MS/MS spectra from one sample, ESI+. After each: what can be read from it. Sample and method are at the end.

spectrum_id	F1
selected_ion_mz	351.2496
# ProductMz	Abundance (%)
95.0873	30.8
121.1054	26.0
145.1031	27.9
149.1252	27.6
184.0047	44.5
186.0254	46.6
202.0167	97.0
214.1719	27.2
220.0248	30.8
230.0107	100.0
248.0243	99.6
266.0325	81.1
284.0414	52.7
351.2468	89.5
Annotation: Unassigned. It comes off at 5.9 min.

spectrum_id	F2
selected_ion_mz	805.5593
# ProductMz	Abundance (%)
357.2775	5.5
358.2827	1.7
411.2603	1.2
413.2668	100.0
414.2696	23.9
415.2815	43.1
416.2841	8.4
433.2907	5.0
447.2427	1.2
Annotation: Tentatively CC(CCC(=O)O)C1CCC2C3C(O)CC4CC(OC(=O)CCC(C)C5CCC6C7C(O)CC8CC(O)CCC8(C)C7CC(O)C56C)CCC4(C)C3CCC12C or a related isomer (C48H78O8, [M+Na]+). This ion alone may not settle the call. It comes off at 6.1 min.

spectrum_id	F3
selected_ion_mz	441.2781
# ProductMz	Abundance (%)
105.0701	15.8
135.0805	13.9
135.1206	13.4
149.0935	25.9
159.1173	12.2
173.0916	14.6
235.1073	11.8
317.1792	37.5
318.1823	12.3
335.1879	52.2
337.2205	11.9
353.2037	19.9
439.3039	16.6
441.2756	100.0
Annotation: Small ions: 159.1173 C12H15+, 105.0701 C8H9+. It comes off at 5.4 min.

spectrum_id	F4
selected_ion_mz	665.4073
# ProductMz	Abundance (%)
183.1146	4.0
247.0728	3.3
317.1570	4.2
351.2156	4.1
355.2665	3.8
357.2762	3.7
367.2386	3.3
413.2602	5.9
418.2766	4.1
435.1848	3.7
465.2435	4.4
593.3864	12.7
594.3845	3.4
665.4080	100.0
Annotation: Unassigned. It comes off at 5.4 min.

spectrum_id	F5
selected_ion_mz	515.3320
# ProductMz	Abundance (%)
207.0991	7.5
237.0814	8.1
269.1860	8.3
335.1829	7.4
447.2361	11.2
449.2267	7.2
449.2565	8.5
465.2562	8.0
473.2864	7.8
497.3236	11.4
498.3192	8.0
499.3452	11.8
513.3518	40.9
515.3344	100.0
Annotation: Mass differences fit H2O to 497.3236, C3H6 to 473.2864. Tentative composition C26H47N2O8+. A better scan would help confirm this. It comes off at 5.4 min.

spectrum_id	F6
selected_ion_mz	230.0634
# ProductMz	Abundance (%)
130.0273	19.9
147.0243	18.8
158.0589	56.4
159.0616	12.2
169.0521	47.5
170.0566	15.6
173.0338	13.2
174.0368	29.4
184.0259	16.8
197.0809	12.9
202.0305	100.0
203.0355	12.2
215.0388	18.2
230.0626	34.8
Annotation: Assigned ions: 202.0305 C11H8NOS+, 158.0589 C10H8NO+. Tentative composition C13H12NOS+. It comes off at 5.5 min.

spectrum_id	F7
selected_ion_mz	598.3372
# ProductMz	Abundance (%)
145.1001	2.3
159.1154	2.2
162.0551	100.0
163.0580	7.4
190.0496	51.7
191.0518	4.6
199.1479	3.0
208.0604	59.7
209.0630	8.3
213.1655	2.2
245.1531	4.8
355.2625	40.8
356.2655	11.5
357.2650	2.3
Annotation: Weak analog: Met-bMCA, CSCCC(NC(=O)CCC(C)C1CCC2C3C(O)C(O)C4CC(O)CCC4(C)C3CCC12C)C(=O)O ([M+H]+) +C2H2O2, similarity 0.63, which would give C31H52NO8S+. It comes off at 5.8 min.

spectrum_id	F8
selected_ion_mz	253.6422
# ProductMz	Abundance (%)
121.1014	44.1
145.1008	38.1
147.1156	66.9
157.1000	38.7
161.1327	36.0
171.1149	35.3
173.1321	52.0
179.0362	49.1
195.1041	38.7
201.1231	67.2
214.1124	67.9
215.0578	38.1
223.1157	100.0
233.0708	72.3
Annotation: Not annotated. It comes off at 5.8 min.

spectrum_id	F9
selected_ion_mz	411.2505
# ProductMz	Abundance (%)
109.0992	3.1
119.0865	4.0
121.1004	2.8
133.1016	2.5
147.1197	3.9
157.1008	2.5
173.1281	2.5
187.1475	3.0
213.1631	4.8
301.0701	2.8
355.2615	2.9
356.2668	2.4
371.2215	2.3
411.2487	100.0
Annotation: Assigned ions: 213.1631 C16H21+, 187.1475 C14H19+, 157.1008 C12H13+, 133.1016 C10H13+, 121.1004 C9H13+, 119.0865 C9H11+. Tentative composition C24H36NaO4+. It comes off at 5.8 min.

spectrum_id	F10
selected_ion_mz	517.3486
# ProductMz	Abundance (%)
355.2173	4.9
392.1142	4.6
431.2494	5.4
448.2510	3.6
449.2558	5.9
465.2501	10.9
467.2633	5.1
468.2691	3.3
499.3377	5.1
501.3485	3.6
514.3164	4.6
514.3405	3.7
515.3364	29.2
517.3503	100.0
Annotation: Mass differences fit H2O to 499.3377. It comes off at 5.5 min.

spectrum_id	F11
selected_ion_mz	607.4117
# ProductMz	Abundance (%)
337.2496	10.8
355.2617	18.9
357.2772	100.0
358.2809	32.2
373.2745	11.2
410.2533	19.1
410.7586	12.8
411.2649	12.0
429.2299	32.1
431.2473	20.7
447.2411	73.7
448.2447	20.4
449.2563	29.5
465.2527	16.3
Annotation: Unassigned. It comes off at 6.1 min.

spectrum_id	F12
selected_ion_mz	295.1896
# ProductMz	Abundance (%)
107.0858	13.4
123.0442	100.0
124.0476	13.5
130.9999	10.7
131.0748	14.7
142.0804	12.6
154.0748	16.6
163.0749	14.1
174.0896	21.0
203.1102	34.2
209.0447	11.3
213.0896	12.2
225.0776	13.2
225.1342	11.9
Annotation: Fragments: 163.0749 C10H11O2+, 123.0442 C7H7O2+, 107.0858 C8H11+. Tentative composition C17H27O4+. Some main peaks are unassigned, so the spectrum may be mixed. It comes off at 5.4 min.

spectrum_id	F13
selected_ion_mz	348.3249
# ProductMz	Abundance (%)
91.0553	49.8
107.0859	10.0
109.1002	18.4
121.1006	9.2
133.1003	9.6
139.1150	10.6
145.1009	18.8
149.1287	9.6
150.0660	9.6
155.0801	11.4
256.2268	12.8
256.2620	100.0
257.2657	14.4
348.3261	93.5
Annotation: Fragments: 256.2620 C16H34NO+, 91.0553 C7H7+. Tentative composition C23H42NO+. It comes off at 5.4 min.

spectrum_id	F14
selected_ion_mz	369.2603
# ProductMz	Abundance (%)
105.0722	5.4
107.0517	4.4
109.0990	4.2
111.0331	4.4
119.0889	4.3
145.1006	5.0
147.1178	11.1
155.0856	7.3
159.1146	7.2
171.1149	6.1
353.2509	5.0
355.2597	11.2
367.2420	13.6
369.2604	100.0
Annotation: Tentative composition C21H37O5+. A better scan would help confirm this. It comes off at 5.4 min.

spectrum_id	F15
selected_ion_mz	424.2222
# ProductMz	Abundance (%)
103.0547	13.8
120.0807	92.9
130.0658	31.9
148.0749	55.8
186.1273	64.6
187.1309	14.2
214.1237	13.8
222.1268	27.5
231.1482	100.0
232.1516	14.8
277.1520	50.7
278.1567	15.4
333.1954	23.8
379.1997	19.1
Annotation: Mass differences fit CH3NO to 379.1997. Peaks explained: 231.1482 C14H19N2O+, 186.1273 C13H16N+, 120.0807 C8H10N+. Likely formula C24H29N3O4 ([M+H]+, ion C24H30N3O4+). It comes off at 5.5 min.

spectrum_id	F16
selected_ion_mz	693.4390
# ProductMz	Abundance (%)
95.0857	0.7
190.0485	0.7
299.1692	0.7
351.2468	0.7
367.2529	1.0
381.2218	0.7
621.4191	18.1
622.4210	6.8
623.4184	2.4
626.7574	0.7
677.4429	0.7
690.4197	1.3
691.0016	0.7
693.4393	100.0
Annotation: Tentative composition C33H66NaO13+. This ion alone may not settle the call. It comes off at 5.9 min.

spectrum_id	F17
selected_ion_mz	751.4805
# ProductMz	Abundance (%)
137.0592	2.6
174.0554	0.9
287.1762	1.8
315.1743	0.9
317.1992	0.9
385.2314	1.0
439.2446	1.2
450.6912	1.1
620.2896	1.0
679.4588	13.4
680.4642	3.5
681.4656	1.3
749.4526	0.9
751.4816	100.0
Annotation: Tentative composition C36H72NaO14+. This ion alone may not settle the call. It comes off at 6.2 min.

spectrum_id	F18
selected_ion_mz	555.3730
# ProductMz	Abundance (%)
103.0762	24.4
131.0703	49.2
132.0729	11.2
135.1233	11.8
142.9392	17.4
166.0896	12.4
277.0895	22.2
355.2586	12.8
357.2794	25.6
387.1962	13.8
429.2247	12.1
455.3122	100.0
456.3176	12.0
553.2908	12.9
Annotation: Tentative composition C40H47N2+. This ion alone may not settle the call. Some main peaks are unassigned, so the spectrum may be mixed. It comes off at 5.3 min.

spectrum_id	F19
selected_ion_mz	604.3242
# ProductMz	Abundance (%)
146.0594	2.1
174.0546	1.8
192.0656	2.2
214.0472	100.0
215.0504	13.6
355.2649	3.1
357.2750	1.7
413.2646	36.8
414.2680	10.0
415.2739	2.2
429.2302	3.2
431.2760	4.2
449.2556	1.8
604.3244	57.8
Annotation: Tentative composition C34H47NNaO7+. It comes off at 6.2 min.
Chance of each structure for C34H47NO7 [M+Na]+: CC(CCC(=O)O)C1CCC2C3C(O)CC4CC(OC(=O)CC5C(=O)Nc6ccccc65)CCC4(C)C3CC(O)C12C (in silico), p=23% | not listed, p=77%

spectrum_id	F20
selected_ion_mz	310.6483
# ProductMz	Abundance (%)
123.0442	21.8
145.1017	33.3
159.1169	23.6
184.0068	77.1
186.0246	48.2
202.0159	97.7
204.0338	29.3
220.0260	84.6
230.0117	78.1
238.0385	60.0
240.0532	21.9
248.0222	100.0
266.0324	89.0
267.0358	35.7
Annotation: Unknown. It comes off at 6.2 min.

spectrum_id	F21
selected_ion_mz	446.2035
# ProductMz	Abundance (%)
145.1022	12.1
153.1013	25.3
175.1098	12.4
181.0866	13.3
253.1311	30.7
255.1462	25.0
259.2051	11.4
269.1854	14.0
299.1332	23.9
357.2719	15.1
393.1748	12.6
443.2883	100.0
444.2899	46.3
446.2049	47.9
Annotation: Tentative composition C24H29N3NaO4+. This ion alone may not settle the call. It comes off at 5.5 min.

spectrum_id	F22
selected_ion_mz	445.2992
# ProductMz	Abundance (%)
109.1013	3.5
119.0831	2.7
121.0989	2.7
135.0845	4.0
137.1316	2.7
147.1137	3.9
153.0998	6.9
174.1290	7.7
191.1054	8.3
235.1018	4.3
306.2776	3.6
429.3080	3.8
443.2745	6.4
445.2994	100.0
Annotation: Small ions: 109.1013 C8H13+. It comes off at 6.0 min.

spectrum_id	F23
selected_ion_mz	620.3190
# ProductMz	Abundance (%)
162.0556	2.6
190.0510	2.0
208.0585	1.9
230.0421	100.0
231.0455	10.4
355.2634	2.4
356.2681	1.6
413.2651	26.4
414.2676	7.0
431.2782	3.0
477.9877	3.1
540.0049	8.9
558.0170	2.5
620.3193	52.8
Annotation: Tentative formulas, best first: C29H51NO11P+ (73% of fragment height). It comes off at 5.9 min.

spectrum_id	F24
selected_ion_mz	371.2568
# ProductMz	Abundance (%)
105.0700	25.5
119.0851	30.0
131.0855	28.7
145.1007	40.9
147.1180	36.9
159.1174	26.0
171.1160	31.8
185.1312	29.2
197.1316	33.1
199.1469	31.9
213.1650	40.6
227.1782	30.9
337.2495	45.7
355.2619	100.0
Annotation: Composition C24H35O3+; not identified further. It comes off at 5.8 min.

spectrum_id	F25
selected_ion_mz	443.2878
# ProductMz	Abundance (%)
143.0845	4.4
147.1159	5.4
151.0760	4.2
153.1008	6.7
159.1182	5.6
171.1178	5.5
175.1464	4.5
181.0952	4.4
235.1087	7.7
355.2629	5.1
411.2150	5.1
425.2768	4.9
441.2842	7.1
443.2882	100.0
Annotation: Mass differences fit H2O to 425.2768. Tentative composition C24H40N2NaO4+. A better scan would help confirm this. It comes off at 5.7 min.

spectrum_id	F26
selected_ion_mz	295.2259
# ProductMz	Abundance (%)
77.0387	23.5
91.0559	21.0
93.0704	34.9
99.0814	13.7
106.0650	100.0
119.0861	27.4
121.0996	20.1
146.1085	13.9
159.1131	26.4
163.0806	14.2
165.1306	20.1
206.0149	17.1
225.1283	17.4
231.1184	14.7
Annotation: Tentative composition C18H31O3+. Some main peaks are unassigned, so the spectrum may be mixed. It comes off at 6.0 min.

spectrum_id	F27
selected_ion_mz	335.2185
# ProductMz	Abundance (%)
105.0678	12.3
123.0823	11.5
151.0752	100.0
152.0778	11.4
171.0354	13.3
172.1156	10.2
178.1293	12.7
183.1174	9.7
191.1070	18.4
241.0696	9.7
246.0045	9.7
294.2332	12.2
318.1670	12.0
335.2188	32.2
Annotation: Assigned ions: 183.1174 C14H15+, 151.0752 C9H11O2+. Tentative composition C18H32NaO4+. It comes off at 5.9 min.

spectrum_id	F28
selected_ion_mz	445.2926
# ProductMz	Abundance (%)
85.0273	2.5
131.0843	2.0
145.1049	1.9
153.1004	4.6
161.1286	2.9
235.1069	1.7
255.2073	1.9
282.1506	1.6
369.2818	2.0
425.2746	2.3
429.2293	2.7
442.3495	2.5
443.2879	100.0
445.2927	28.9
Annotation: Composition C25H42NaO5+; not identified further. Some main peaks are unassigned, so the spectrum may be mixed. It comes off at 5.6 min.

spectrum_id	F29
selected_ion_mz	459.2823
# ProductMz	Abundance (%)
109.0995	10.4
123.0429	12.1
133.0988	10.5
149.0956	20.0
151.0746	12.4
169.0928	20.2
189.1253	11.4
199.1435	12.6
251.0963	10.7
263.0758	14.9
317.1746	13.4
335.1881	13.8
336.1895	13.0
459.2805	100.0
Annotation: Tentative composition C24H40N2NaO5+. This ion alone may not settle the call. It comes off at 5.4 min.

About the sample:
Organism: Mus musculus
Instrument: maXis
Study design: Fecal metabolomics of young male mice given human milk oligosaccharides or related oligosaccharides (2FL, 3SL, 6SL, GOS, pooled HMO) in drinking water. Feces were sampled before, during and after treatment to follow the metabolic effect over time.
This injection: material: feces; time: day of treatment: d4; treatment: 2FL in drinking water; treatment stage: Treatment; method: C18 reverse phase, positive ESI LC-MS/MS
MassIVE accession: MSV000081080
